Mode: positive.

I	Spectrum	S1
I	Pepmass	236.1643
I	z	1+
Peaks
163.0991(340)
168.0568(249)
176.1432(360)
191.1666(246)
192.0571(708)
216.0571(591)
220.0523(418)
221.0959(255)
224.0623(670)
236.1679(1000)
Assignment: The ion is C14H22NO2+. This scan alone may not settle the call. Eluted at 1136 s.

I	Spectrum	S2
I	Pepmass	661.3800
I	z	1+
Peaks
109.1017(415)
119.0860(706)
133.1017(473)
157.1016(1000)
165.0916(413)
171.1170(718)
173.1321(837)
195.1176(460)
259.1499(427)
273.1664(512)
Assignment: Small ions: 173.1321 C13H17+, 171.1170 C13H15+, 157.1016 C12H13+, 119.0860 C9H11+. Eluted at 1143 s.

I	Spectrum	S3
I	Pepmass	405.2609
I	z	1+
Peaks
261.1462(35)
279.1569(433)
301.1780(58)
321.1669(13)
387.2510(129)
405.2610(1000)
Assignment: Tentatively misoprostol, CCCCC(C)(O)CC=CC1C(O)CC(=O)C1CCCCCCC(=O)OC or a related isomer (C22H38O5, [M+Na]+). Confidence 0.54. Eluted at 1144 s.
Annotated peaks: 405.2610 C22H38NaO5+ (precursor); 387.2510 C22H36NaO4+; 301.1780 C17H26NaO3+; 279.1569 C14H24NaO4+; 261.1462 C14H22NaO3+

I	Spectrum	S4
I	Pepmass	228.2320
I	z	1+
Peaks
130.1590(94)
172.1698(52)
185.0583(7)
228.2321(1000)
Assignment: Likely formula C14H29NO ([M+H]+, ion C14H30NO+). Confidence 0.88. Eluted at 1144 s.
Candidates for C14H29NO [M+H]+, with the chance of each: N,N-dibutylhexanamide, CCCCCC(=O)N(CCCC)CCCC (14%); not listed (86%)
Annotated peaks: 228.2321 C14H30NO+ (precursor); 172.1698 C10H22NO+; 130.1590 C8H20N+

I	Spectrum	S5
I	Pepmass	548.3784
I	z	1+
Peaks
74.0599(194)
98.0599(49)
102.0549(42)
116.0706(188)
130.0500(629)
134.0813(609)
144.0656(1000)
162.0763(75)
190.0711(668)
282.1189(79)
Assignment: Ion formula probably C28H54NO9+. Confidence 0.58. Eluted at 1145 s.
Annotated peaks: 282.1189 C10H20NO8+; 190.0711 C7H12NO5+; 162.0763 C6H12NO4+; 144.0656 C6H10NO3+; 134.0813 C5H12NO3+; 130.0500 C5H8NO3+; 116.0706 C5H10NO2+; 102.0549 C4H8NO2+; 98.0599 C5H8NO+; 74.0599 C3H8NO+

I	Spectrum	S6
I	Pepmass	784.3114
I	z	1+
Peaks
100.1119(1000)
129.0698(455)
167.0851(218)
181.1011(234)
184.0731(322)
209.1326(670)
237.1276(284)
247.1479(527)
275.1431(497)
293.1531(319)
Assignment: Small ions: 129.0698 C10H9+, 100.1119 C6H14N+. Eluted at 1146 s.

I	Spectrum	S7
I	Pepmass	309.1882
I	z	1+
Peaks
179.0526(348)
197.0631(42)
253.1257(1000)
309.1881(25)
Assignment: Ion formula probably C18H29O2S+. Confidence 0.68. Eluted at 1149 s.
Annotated peaks: 309.1881 C18H29O2S+ (precursor); 253.1257 C14H21O2S+; 197.0631 C10H13O2S+; 179.0526 C10H11OS+

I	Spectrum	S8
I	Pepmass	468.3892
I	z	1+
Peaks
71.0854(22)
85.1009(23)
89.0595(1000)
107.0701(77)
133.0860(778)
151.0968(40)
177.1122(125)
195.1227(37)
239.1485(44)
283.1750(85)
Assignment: Likely formula C24H50O7 ([M+NH4]+, ion C24H54NO7+). Likely class: Organooxygen compounds. Confidence 0.83. Eluted at 1150 s.
Candidates for C24H50O7 [M+NH4]+, with the chance of each: Hexaethylene glycol monododecyl ether, CCCCCCCCCCCCOCCOCCOCCOCCOCCOCCO (38%); CCCCCCCCCCC(C)OCCOCCOCCOCCOCCOCCO (in silico) (5%); not listed (57%)
Annotated peaks: 283.1750 C12H27O7+; 239.1485 C10H23O6+; 151.0968 C6H15O4+; 107.0701 C4H11O3+

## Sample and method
Source given for the study: environmental samples
MS platform: Q Exactive
Preparation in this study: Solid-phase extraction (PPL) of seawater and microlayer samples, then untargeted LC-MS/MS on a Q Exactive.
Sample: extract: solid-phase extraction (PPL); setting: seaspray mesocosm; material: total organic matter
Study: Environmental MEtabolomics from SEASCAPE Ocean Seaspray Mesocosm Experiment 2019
